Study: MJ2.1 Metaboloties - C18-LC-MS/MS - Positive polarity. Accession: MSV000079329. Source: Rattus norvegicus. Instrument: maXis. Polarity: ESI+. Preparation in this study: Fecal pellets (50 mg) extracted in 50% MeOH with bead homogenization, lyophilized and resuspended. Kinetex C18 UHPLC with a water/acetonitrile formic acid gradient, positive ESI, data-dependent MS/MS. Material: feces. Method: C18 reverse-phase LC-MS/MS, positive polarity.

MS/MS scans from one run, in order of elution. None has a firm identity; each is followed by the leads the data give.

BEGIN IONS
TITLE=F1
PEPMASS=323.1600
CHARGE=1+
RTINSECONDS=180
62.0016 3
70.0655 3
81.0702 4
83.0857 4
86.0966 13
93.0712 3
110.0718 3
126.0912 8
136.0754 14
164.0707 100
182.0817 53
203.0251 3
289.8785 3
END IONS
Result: Best ion formula, uncertain: C16H23N2O5+.
Fragment ions: 81.0702 C6H9+ | 83.0857 C6H11+ | 86.0966 C5H12N+ | 126.0912 C7H12NO+ | 136.0754 C8H10NO+ | 164.0707 C9H10NO2+ | 182.0817 C9H12NO3+

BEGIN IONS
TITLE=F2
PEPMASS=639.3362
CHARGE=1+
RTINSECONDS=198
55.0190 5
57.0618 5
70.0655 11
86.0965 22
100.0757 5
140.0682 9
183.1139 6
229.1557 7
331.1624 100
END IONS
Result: Fragments with one fitting formula: 100.0757 C5H10NO+, 86.0965 C5H12N+, 70.0655 C4H8N+. Often a marker: 86.0965 (leucine or isoleucine immonium); isomers are possible. No confident formula. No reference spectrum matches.

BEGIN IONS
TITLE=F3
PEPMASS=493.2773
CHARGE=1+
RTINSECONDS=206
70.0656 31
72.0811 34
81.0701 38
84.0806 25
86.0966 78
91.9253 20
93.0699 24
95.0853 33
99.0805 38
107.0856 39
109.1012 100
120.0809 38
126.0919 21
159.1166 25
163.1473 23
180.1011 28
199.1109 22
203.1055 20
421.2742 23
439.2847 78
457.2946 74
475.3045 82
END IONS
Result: Fragments with one fitting formula: 159.1166 C12H15+, 126.0919 C7H12NO+, 120.0809 C8H10N+, 109.1012 C8H13+, 107.0856 C8H11+, 99.0805 C6H11O+, 95.0853 C7H11+, 93.0699 C7H9+, 86.0966 C5H12N+, 84.0806 C5H10N+, 81.0701 C6H9+, 72.0811 C4H10N+, 70.0656 C4H8N+. Often a marker: 120.0809 (phenylalanine immonium), 86.0966 (leucine or isoleucine immonium), 84.0806 (lysine or pipecolate immonium); isomers are possible. No confident formula. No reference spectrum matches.

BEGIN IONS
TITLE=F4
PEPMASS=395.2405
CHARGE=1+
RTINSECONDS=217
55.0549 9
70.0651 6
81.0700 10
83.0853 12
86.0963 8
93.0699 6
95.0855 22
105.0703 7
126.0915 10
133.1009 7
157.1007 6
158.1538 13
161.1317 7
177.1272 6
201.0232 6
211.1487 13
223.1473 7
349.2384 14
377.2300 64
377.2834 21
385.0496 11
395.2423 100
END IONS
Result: Losses from the precursor: H2O to 377.2300. Fragments with one fitting formula: 158.1538 C9H20NO+, 157.1007 C12H13+, 133.1009 C10H13+, 126.0915 C7H12NO+, 105.0703 C8H9+, 95.0855 C7H11+, 93.0699 C7H9+, 86.0963 C5H12N+, 83.0853 C6H11+, 81.0700 C6H9+, 70.0651 C4H8N+. No confident formula. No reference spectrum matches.

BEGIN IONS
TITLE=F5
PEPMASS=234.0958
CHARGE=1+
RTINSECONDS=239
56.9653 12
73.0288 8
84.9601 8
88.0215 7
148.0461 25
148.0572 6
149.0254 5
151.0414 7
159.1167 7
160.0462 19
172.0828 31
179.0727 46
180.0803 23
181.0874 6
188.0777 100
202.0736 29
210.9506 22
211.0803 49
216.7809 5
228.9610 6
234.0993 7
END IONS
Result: Fragments with one fitting formula: 159.1167 C12H15+, 73.0288 C3H5O2+. No confident formula. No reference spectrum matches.

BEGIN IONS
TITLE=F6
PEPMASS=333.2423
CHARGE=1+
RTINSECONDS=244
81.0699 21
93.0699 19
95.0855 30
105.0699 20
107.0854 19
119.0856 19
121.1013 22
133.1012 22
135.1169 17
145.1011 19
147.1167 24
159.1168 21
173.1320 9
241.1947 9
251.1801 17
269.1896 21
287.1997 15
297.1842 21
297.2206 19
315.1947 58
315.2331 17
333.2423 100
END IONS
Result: C21H33O3+; most likely C21H32O3 as [M+H]+. No structure assigned. Likely class: Steroids and steroid derivatives.
Fragment ions: 81.0699 C6H9+ | 93.0699 C7H9+ | 95.0855 C7H11+ | 105.0699 C8H9+ | 107.0854 C8H11+ | 119.0856 C9H11+ | 121.1013 C9H13+ | 133.1012 C10H13+ | 135.1169 C10H15+ | 145.1011 C11H13+ | 147.1167 C11H15+ | 159.1168 C12H15+ | 173.1320 C13H17+ | 241.1947 C18H25+ | 251.1801 C19H23+ | 269.1896 C19H25O+ | 287.1997 C19H27O2+ | 297.2206 C21H29O+ | 333.2423 C21H33O3+ precursor
Structure candidates for C21H32O3 [M+H]+, most likely first: Alfaxalone, CC(=O)C1CCC2C3CCC4CC(O)CCC4(C)C3C(=O)CC12C: 48% | 21-Hydroxypregnenolone, CC12CCC(O)CC1=CCC1C2CCC2(C)C(C(=O)CO)CCC12: 14% | CC(=O)C1=CC(O)C2C3CCC4CC(O)CCC4(C)C3CCC12C: 11% | CC(=O)C12OC1CC1C3CCC4CC(O)CCC4(C)C3CCC12C: 5% | CC(=O)C1CCC2C3CC(=O)C4CC(O)CCC4(C)C3CCC12C: 4% | none of these: 18%

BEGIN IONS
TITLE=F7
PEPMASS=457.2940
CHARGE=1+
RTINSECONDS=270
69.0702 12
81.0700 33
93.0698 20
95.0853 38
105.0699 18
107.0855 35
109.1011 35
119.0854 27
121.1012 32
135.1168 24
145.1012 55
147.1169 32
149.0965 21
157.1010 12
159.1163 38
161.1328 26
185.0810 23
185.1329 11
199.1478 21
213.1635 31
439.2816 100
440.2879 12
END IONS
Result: Best ion formula, uncertain: C28H41O5+. A better scan would help confirm this.
Fragment ions: 69.0702 C5H9+ | 81.0700 C6H9+ | 93.0698 C7H9+ | 95.0853 C7H11+ | 105.0699 C8H9+ | 107.0855 C8H11+ | 109.1011 C8H13+ | 119.0854 C9H11+ | 121.1012 C9H13+ | 135.1168 C10H15+ | 145.1012 C11H13+ | 147.1169 C11H15+ | 149.0965 C10H13O+ | 157.1010 C12H13+ | 159.1163 C12H15+ | 161.1328 C12H17+ | 185.0810 C9H13O4+ | 185.1329 C14H17+ | 199.1478 C15H19+ | 213.1635 C16H21+

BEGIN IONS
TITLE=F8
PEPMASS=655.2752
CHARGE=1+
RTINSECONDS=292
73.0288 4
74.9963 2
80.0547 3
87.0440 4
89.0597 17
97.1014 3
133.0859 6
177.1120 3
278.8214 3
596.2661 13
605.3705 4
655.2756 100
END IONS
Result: Fragments with one fitting formula: 133.0859 C6H13O3+, 97.1014 C7H13+, 89.0597 C4H9O2+, 87.0440 C4H7O2+, 73.0288 C3H5O2+. Often a marker: 133.0859 (polyethylene glycol unit), 89.0597 (polyethylene glycol unit); isomers are possible. Ranked ion formulas (unconfirmed): C36H39N4O8+ (score 0.10, explains 71%). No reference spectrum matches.

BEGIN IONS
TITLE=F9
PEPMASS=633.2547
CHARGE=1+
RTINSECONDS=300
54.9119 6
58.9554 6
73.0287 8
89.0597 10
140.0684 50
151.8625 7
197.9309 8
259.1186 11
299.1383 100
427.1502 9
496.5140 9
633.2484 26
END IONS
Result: Fragments with one fitting formula: 89.0597 C4H9O2+, 73.0287 C3H5O2+. No confident formula. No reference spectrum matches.

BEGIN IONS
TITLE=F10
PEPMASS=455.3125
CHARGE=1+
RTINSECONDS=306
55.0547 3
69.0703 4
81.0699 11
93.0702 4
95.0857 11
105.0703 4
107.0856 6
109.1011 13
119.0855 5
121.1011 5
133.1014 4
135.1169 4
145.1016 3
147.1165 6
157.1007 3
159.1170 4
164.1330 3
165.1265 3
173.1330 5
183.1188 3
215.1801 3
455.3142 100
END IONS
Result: Best ion formula, uncertain: C27H44NaO4+. A better scan would help confirm this.
Fragment ions: 55.0547 C4H7+ | 69.0703 C5H9+ | 81.0699 C6H9+ | 93.0702 C7H9+ | 95.0857 C7H11+ | 105.0703 C8H9+ | 107.0856 C8H11+ | 109.1011 C8H13+ | 119.0855 C9H11+ | 121.1011 C9H13+ | 133.1014 C10H13+ | 135.1169 C10H15+ | 145.1016 C11H13+ | 147.1165 C11H15+ | 157.1007 C12H13+ | 159.1170 C12H15+ | 165.1265 C11H17O+ | 173.1330 C13H17+ | 215.1801 C16H23+ | 455.3142 C27H44NaO4+ precursor
Structure candidates for C27H44O4 [M+Na]+, most likely first: Calcitetrol, C=C1C(=CC=C2CCCC3(C)C2CCC3C(C)CCC(O)C(C)(C)O)CC(O)CC1O: 8% | 1alpha,23S,25-trihydroxycholecalciferol, C=C1C(=CC=C2CCCC3(C)C2CCC3C(C)CC(O)CC(C)(C)O)CC(O)CC1O: 5% | 1-alpha-25,26-dihydroxy-vitamin D3, C=C1C(=CC=C2CCCC3(C)C2CCC3C(C)CCCC(C)(O)CO)CC(O)CC1O: 3% | C=C1C(=CC=C2CCCC3(C)C2CCC3C(C)OCCCC(C)(C)O)CC(O)CC1O: 3% | none of these: 81%

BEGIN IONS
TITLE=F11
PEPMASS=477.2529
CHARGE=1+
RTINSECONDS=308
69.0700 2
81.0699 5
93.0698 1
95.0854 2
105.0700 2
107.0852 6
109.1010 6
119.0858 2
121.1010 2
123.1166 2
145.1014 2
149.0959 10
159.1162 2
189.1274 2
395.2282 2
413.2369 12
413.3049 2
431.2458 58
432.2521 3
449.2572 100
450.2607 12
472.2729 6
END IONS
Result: Losses from the precursor: CO to 449.2572, CH2O2 + H2O to 413.2369. Fragments with one fitting formula: 149.0959 C10H13O+, 109.1010 C8H13+, 107.0852 C8H11+, 81.0699 C6H9+. Ranked ion formulas (unconfirmed): C24H37N4O4S+ (score 0.41, explains 80%). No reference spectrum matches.

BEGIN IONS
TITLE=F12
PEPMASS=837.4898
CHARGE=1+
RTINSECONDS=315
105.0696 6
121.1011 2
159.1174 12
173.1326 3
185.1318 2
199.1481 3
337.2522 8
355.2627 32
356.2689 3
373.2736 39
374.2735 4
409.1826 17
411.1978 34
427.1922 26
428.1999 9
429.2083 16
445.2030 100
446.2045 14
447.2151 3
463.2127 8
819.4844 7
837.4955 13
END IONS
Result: Fragments with one fitting formula: 159.1174 C12H15+, 105.0696 C8H9+. No confident formula. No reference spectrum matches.

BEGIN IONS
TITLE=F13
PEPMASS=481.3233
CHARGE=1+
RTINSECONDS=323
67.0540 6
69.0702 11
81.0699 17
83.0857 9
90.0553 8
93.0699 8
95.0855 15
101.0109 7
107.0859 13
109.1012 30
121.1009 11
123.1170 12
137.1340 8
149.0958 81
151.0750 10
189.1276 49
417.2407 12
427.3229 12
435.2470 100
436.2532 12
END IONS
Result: Fragments with one fitting formula: 149.0958 C10H13O+, 123.1170 C9H15+, 121.1009 C9H13+, 109.1012 C8H13+, 107.0859 C8H11+, 95.0855 C7H11+, 93.0699 C7H9+, 90.0553 C3H8NO2+, 83.0857 C6H11+, 81.0699 C6H9+, 69.0702 C5H9+, 67.0540 C5H7+. No confident formula. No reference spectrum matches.

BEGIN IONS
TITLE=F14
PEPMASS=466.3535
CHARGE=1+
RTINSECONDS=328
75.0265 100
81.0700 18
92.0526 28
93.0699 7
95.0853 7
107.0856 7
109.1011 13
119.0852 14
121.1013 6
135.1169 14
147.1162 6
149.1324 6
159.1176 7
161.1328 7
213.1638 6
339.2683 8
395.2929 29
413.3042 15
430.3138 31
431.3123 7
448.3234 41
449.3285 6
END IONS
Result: C27H48NO5+; most likely C27H44O5 as [M+NH4]+. No structure assigned. Much of the strong signal is not assigned to this ion.

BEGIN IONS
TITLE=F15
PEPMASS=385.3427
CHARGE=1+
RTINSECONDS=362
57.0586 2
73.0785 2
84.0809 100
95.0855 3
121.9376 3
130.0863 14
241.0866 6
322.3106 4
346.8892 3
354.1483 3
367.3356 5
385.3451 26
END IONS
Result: C22H45N2O3+; most likely C22H44N2O3 as [M+H]+. No structure assigned. Likely class: Carboxylic acids and derivatives.
Fragment ions: 84.0809 C5H10N+ | 130.0863 C6H12NO2+ | 385.3451 C22H45N2O3+ precursor
Structure candidates for C22H44N2O3 [M+H]+, most likely first: 2-amino-6-(hexadecanoylamino)hexanoic acid, CCCCCCCCCCCCCCCC(=O)NCCCCC(N)C(=O)O: 18% | Lys-C16:0, CCCCCCCCCCCCCCCC(=O)NC(CCCCN)C(=O)O: 12% | none of these: 70%

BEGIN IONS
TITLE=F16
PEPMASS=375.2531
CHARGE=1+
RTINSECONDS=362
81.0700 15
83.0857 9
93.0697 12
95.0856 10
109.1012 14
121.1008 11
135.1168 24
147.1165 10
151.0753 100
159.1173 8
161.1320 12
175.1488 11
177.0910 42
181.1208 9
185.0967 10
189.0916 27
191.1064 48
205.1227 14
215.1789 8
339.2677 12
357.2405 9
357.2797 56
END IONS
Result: [M+H]+ of C23H34O4; best candidate, uncertain: CC(=CCCC1(C)CCc2cc(O)c(C)c(C)c2O1)CCCC(C)C(=O)O.
Fragment ions: 81.0700 C6H9+ | 83.0857 C6H11+ | 93.0697 C7H9+ | 95.0856 C7H11+ | 109.1012 C8H13+ | 121.1008 C9H13+ | 135.1168 C10H15+ | 147.1165 C11H15+ | 151.0753 C9H11O2+ | 159.1173 C12H15+ | 161.1320 C12H17+ | 175.1488 C13H19+ | 177.0910 C11H13O2+ | 185.0967 C13H13O+ | 189.0916 C12H13O2+ | 191.1064 C12H15O2+ | 205.1227 C13H17O2+ | 215.1789 C16H23+
Structure candidates for C23H34O4 [M+H]+, most likely first: CC(=CCCC1(C)CCc2cc(O)c(C)c(C)c2O1)CCCC(C)C(=O)O: 56% | none of these: 44%

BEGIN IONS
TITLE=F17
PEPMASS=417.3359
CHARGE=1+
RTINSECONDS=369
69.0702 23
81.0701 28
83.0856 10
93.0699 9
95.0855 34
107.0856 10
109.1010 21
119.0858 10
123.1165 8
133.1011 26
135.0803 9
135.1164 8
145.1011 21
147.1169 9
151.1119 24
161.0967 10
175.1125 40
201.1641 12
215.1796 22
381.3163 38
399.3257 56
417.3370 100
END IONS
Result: C27H45O3+; most likely C27H44O3 as [M+H]+. No structure assigned. Likely class: Steroids and steroid derivatives.
Fragment ions: 69.0702 C5H9+ | 81.0701 C6H9+ | 83.0856 C6H11+ | 93.0699 C7H9+ | 95.0855 C7H11+ | 107.0856 C8H11+ | 109.1010 C8H13+ | 119.0858 C9H11+ | 123.1165 C9H15+ | 133.1011 C10H13+ | 135.0803 C9H11O+ | 135.1164 C10H15+ | 145.1011 C11H13+ | 147.1169 C11H15+ | 151.1119 C10H15O+ | 161.0967 C11H13O+ | 175.1125 C12H15O+ | 201.1641 C15H21+ | 215.1796 C16H23+ | 381.3163 C27H41O+ | 399.3257 C27H43O2+ | 417.3370 C27H45O3+ precursor
Structure candidates for C27H44O3 [M+H]+, most likely first: 3beta,26-dihydroxycholest-5-en-7-one, CC(CO)CCCC(C)C1CCC2C3C(=O)C=C4CC(O)CCC4(C)C3CCC12C: 11% | 7-keto-25-hydroxycholesterol, CC(CCCC(C)(C)O)C1CCC2C3C(=O)C=C4CC(O)CCC4(C)C3CCC12C: 4% | CC(CCC(C)(C)O)C1CCC2C3C(=O)C=C4CC(C)(O)CCC4(C)C3CCC12C: 3% | none of these: 82%

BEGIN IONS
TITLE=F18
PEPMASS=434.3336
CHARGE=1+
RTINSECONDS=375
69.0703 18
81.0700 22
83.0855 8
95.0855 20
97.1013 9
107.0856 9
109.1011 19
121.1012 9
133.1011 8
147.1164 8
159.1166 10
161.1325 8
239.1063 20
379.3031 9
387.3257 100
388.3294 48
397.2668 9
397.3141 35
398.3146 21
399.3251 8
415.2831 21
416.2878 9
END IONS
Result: Fragments with one fitting formula: 161.1325 C12H17+, 159.1166 C12H15+, 147.1164 C11H15+, 133.1011 C10H13+, 121.1012 C9H13+, 109.1011 C8H13+, 107.0856 C8H11+, 97.1013 C7H13+, 95.0855 C7H11+, 83.0855 C6H11+, 81.0700 C6H9+, 69.0703 C5H9+. No confident formula. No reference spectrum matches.

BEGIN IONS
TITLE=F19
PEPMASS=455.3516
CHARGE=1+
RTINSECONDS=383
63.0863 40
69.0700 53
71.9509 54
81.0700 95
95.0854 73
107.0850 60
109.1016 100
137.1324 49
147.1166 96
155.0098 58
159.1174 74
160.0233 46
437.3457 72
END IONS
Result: Ion formula C30H47O3+; adduct and structure open.
Fragment ions: 69.0700 C5H9+ | 81.0700 C6H9+ | 95.0854 C7H11+ | 107.0850 C8H11+ | 109.1016 C8H13+ | 137.1324 C10H17+ | 147.1166 C11H15+ | 159.1174 C12H15+
Structure candidates for C30H50O5 [M+H-2H2O]+, most likely first: Cycloastragenol, CC(C)(O)C1CCC(C)(C2C(O)CC3(C)C4CC(O)C5C(C)(C)C(O)CCC56CC46CCC23C)O1: 30% | none of these: 70%

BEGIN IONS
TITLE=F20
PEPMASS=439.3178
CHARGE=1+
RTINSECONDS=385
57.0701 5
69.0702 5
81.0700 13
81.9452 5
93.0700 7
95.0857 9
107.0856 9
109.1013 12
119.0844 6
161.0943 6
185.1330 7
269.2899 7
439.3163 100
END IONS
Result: C27H44NaO3+; most likely C27H44O3 as [M+Na]+. No structure assigned. Likely class: Steroids and steroid derivatives.
Fragment ions: 57.0701 C4H9+ | 69.0702 C5H9+ | 81.0700 C6H9+ | 93.0700 C7H9+ | 95.0857 C7H11+ | 107.0856 C8H11+ | 109.1013 C8H13+ | 161.0943 C9H14NaO+ | 185.1330 C14H17+ | 439.3163 C27H44NaO3+ precursor
Structure candidates for C27H44O3 [M+Na]+, most likely first: Calcitriol, C=C1C(=CC=C2CCCC3(C)C2CCC3C(C)CCCC(C)(C)O)CC(O)CC1O: 30% | Secalciferol, C=C1CCC(O)CC1=CC=C1CCCC2(C)C1CCC2C(C)CCC(O)C(C)(C)O: 13% | C=C1CCC(O)C(O)C1=CC=C1CCCC2(C)C1CCC2C(C)CCCC(C)(C)O: 8% | 18,25-dihydroxyvitamin D3 / 18,25-dihydroxycholecalciferol, C=C1CCC(O)CC1=CC=C1CCCC2(CO)C1CCC2C(C)CCCC(C)(C)O: 5% | 7alpha,26-dihydroxycholest-4-en-3-one, CC(CO)CCCC(C)C1CCC2C3C(O)CC4=CC(=O)CCC4(C)C3CCC12C: 5% | none of these: 39%

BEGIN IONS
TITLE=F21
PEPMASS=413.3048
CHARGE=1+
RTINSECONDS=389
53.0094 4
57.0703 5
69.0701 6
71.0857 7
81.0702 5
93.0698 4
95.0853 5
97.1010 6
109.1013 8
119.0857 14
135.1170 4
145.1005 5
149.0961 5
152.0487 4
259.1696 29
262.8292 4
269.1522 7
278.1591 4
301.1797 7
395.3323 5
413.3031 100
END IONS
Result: Best ion formula, uncertain: C27H41O3+.
Fragment ions: 57.0703 C4H9+ | 69.0701 C5H9+ | 71.0857 C5H11+ | 81.0702 C6H9+ | 93.0698 C7H9+ | 95.0853 C7H11+ | 97.1010 C7H13+ | 109.1013 C8H13+ | 119.0857 C9H11+ | 135.1170 C10H15+ | 145.1005 C11H13+ | 149.0961 C10H13O+ | 259.1696 C17H23O2+ | 301.1797 C19H25O3+ | 413.3031 C27H41O3+ precursor
Structure candidates for C27H40O3 [M+H]+, most likely first: CC(C)CCCC(C)C1CC(=O)C2=C3C(=O)CC4CC(=O)CCC4(C)C3CCC21C: 15% | CC(C)CCCC(C)C1C(=O)C=C2C3CC(=O)C4CC(=O)CCC4(C)C3CCC21C (in silico): 3% | none of these: 82%

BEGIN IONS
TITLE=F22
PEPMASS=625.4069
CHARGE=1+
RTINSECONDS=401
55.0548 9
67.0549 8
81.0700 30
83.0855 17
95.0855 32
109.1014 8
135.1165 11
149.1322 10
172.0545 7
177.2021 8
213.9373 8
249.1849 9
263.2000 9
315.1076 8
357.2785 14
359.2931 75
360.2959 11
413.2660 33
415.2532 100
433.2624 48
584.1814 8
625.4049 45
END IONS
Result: Fragments with one fitting formula: 149.1322 C11H17+, 135.1165 C10H15+, 109.1014 C8H13+, 95.0855 C7H11+, 83.0855 C6H11+, 81.0700 C6H9+, 55.0548 C4H7+. No confident formula. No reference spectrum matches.
